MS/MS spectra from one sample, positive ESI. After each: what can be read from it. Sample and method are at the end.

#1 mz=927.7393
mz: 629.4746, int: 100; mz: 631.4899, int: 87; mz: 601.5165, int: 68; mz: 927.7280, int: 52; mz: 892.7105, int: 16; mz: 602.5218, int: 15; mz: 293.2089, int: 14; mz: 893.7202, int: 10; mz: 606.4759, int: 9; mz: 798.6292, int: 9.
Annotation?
Ion formula probably C61H99O6+.
Fragment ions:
m/z 293.2089 C18H29O3+
m/z 601.5165 C39H69O4+
m/z 629.4746 C39H65O6+
m/z 631.4899 C39H67O6+

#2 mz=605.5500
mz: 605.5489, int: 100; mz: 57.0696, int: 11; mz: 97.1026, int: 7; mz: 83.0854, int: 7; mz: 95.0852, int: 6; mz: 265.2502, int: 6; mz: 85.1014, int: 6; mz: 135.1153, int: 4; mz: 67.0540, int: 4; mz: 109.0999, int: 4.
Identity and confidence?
Ion formula probably C39H73O4+.
Fragment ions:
m/z 57.0696 C4H9+
m/z 67.0540 C5H7+
m/z 83.0854 C6H11+
m/z 85.1014 C6H13+
m/z 95.0852 C7H11+
m/z 109.0999 C8H13+
m/z 135.1153 C10H15+
m/z 265.2502 C18H33O+
m/z 605.5489 C39H73O4+ precursor

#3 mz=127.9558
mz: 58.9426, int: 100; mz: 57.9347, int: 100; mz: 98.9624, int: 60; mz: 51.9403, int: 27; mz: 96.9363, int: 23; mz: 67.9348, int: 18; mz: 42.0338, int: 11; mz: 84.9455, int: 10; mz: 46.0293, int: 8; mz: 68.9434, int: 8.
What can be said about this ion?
Reads as inorganic or metal-containing ion. Estimated probability 0.80.

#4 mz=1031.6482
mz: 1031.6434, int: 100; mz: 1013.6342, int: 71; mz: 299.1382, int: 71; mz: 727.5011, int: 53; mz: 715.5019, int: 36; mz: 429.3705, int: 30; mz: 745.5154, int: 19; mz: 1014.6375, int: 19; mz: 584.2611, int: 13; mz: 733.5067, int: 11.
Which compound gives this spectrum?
Precursor loses H2O to 1013.6342.

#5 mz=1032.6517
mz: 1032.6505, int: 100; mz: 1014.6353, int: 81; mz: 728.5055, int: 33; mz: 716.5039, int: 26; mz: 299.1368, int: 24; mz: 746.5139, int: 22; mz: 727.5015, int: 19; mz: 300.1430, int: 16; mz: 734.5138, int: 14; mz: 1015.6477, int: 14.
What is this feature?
Precursor loses H2O to 1014.6353.

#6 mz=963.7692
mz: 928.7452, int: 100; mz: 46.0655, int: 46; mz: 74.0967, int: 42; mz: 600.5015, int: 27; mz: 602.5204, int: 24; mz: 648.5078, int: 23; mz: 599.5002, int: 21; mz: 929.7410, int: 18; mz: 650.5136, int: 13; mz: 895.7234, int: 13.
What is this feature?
Low-mass fragments fit 74.0967 C4H12N+, 46.0655 C2H8N+.

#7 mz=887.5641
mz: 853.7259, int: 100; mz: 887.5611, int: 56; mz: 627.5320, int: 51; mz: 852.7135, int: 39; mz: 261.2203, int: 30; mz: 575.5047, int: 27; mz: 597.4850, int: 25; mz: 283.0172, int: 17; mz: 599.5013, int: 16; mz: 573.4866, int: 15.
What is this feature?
Ion formula C47H84O13P+; adduct and structure open. Estimated probability 0.94.
Fragment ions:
m/z 261.2203 C18H29O+
m/z 283.0172 C15H8O4P+
m/z 573.4866 C37H65O4+
m/z 575.5047 C37H67O4+
m/z 599.5013 C39H67O4+
m/z 627.5320 C41H71O4+
m/z 887.5611 C47H84O13P+ precursor

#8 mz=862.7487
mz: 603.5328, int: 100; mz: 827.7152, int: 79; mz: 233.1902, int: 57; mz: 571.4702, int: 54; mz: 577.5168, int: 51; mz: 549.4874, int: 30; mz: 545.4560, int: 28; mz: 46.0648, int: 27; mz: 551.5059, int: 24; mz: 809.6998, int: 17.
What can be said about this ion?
Ion formula probably C53H100NO7+. This spectrum alone may not be enough to confirm it. Estimated probability 0.68.
Fragment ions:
m/z 233.1902 C16H25O+
m/z 545.4560 C35H61O4+
m/z 549.4874 C35H65O4+
m/z 551.5059 C35H67O4+
m/z 577.5168 C37H69O4+
m/z 603.5328 C39H71O4+
m/z 809.6998 C53H93O5+ loss of 2 H2O + NH3
m/z 827.7152 C53H95O6+ loss of H2O + NH3

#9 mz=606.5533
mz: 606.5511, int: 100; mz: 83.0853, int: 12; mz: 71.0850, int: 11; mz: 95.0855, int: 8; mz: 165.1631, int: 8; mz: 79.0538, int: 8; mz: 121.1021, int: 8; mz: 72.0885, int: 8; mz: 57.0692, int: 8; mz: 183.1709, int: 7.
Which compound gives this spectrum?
Low-mass fragments fit 165.1631 C12H21+, 121.1021 C9H13+, 95.0855 C7H11+, 83.0853 C6H11+, 79.0538 C6H7+, 71.0850 C5H11+, 57.0692 C4H9+. Formula candidates: C37H72N3O3+ (score 0.13, explains 70%).

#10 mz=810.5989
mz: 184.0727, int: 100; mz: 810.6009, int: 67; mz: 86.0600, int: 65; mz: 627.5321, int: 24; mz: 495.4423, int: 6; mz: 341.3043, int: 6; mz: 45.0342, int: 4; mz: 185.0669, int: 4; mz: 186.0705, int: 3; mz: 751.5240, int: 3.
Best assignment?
Likely formula C46H84NO8P ([M+H]+, ion C46H85NO8P+). Estimated probability 0.84.
Fragment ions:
m/z 86.0600 C4H8NO+
m/z 184.0727 C5H15NO4P+
m/z 341.3043 C21H41O3+
m/z 627.5321 C41H71O4+
m/z 810.6009 C46H85NO8P+ precursor

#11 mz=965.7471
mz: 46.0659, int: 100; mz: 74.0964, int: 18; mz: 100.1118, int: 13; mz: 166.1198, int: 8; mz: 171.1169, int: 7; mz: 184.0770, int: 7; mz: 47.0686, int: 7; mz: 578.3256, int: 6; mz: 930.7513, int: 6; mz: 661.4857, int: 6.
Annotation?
Low-mass fragments fit 171.1169 C13H15+, 100.1118 C6H14N+, 74.0964 C4H12N+, 46.0659 C2H8N+.

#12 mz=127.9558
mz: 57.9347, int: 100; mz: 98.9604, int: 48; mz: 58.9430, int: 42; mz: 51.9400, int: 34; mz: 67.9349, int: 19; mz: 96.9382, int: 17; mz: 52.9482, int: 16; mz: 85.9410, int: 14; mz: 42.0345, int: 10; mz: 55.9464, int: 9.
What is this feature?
Reads as inorganic or metal-containing ion. Estimated probability 0.80.

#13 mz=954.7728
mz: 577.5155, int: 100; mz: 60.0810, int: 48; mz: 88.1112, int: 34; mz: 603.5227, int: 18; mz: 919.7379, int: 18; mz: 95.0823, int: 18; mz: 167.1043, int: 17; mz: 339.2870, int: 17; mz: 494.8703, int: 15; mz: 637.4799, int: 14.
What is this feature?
Precursor loses H2O + NH3 to 919.7379. Low-mass fragments fit 88.1112 C5H14N+, 60.0810 C3H10N+.

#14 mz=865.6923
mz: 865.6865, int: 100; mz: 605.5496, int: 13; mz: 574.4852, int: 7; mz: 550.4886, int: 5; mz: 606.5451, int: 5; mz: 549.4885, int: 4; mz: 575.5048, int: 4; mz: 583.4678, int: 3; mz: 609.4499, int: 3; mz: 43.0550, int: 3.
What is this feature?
Low-mass fragments fit 43.0550 C3H7+.

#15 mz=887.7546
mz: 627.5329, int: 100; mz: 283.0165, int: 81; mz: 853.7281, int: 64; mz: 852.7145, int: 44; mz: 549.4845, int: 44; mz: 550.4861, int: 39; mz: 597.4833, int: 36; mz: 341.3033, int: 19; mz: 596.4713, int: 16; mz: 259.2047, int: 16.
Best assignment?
Precursor loses H2O + NH3 to 852.7145.

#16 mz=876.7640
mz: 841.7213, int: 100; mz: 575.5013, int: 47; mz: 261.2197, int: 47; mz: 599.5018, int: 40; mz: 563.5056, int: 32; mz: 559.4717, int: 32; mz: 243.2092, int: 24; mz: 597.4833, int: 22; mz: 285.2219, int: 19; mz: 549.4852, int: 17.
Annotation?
Not annotated.

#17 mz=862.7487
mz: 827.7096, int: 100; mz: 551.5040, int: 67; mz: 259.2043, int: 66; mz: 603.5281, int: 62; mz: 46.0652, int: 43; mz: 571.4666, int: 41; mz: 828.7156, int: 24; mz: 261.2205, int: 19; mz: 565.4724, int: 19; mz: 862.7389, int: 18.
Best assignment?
Precursor loses H2O + NH3 to 827.7096. Low-mass fragments fit 46.0652 C2H8N+.

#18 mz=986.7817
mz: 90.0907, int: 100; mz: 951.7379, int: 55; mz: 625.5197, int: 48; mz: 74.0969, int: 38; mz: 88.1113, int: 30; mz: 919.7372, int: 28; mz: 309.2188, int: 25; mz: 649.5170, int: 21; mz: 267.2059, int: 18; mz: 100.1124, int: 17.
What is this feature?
Low-mass fragments fit 100.1124 C6H14N+, 90.0907 C4H12NO+, 88.1113 C5H14N+, 74.0969 C4H12N+.

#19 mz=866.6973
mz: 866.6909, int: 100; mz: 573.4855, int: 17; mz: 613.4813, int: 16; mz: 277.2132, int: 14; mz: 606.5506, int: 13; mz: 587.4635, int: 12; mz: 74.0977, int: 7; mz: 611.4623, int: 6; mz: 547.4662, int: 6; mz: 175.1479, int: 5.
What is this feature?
Unassigned.

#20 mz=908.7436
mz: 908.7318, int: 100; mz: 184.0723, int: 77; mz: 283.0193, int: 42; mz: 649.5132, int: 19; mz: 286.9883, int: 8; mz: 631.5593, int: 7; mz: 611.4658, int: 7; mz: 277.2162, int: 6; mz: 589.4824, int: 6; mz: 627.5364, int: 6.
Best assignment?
A weak lead: PC O-46:4, C54H102NO7P, [M+H]+. Estimated probability 0.64.
Fragment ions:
m/z 184.0723 C5H15NO4P+
m/z 277.2162 C18H29O2+
m/z 627.5364 C41H71O4+
m/z 649.5132 C36H74O7P+

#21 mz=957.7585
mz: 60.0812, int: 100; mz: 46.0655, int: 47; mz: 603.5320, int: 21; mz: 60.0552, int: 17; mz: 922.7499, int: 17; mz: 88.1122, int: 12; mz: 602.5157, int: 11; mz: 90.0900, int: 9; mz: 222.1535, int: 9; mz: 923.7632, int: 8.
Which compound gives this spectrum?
Low-mass fragments fit 90.0900 C4H12NO+, 88.1122 C5H14N+, 60.0812 C3H10N+, 46.0655 C2H8N+.

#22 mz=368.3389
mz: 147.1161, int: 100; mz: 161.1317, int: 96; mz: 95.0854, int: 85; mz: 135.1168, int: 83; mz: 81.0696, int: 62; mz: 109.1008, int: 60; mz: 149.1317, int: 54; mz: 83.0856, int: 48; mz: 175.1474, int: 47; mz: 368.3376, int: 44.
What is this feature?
Low-mass fragments fit 135.1168 C10H15+, 109.1008 C8H13+, 95.0854 C7H11+, 83.0856 C6H11+, 81.0696 C6H9+.

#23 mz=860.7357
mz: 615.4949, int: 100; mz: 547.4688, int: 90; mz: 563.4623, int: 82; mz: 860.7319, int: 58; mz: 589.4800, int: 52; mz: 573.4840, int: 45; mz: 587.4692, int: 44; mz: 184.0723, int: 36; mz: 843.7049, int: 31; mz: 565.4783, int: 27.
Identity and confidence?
Precursor loses NH3 to 843.7049.

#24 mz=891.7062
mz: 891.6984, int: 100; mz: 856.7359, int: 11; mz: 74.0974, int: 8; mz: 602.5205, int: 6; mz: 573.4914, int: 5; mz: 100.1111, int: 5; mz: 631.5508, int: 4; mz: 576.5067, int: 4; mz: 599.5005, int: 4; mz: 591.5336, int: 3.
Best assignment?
Low-mass fragments fit 100.1111 C6H14N+, 74.0974 C4H12N+.

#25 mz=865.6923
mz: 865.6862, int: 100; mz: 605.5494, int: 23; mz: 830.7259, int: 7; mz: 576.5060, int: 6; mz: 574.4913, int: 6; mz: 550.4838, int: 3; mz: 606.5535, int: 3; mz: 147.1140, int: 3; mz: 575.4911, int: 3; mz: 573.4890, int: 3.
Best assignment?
Ion formula probably C53H94NaO7+.
Fragment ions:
m/z 573.4890 C37H65O4+
m/z 575.4911 C33H67O7+
m/z 865.6862 C53H94NaO7+ precursor

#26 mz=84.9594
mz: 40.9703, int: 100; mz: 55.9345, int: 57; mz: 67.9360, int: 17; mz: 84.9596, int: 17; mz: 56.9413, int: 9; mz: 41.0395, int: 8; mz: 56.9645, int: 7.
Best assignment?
Reads as inorganic or metal-containing ion. Estimated probability 0.80.

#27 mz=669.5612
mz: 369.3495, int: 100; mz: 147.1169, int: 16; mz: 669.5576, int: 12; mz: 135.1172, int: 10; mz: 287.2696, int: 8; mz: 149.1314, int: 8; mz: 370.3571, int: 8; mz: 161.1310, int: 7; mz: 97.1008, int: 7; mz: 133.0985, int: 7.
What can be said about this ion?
Low-mass fragments fit 147.1169 C11H15+, 135.1172 C10H15+, 97.1008 C7H13+.

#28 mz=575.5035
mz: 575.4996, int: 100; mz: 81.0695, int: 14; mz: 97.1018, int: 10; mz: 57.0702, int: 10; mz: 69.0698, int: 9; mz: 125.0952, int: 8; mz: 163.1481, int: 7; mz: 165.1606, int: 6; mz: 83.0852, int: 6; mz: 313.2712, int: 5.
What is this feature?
Formula candidates: C37H67O4+ (score 0.68, explains 82%). Top candidate: [M+H]+ of C37H66O4. Under C37H67O4+: assigned ions: 313.2712 C19H37O3+, 163.1481 C12H19+, 125.0952 C8H13O+, 97.1018 C7H13+, 83.0852 C6H11+, 81.0695 C6H9+, 69.0698 C5H9+, 57.0702 C4H9+.

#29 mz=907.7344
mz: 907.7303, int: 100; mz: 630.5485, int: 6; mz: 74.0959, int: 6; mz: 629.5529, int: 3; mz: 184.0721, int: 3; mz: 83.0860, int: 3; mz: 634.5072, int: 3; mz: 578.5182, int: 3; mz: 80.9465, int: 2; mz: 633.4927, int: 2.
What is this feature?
Low-mass fragments fit 83.0860 C6H11+, 74.0959 C4H12N+.

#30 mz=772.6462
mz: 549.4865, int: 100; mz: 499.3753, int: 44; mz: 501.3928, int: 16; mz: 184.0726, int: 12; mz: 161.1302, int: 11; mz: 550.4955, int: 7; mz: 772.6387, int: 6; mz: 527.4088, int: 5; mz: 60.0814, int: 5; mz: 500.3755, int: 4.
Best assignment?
Ion formula probably C48H86NO6+.
Fragment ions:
m/z 499.3753 C32H51O4+
m/z 500.3755 C31H50NO4+
m/z 501.3928 C32H53O4+
m/z 527.4088 C34H55O4+
m/z 549.4865 C35H65O4+
m/z 550.4955 C38H64NO+
m/z 772.6387 C48H86NO6+ precursor

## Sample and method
Organism or sample type: Homo sapiens
Mass spectrometer: 6545 Q-TOF LC/MS
Study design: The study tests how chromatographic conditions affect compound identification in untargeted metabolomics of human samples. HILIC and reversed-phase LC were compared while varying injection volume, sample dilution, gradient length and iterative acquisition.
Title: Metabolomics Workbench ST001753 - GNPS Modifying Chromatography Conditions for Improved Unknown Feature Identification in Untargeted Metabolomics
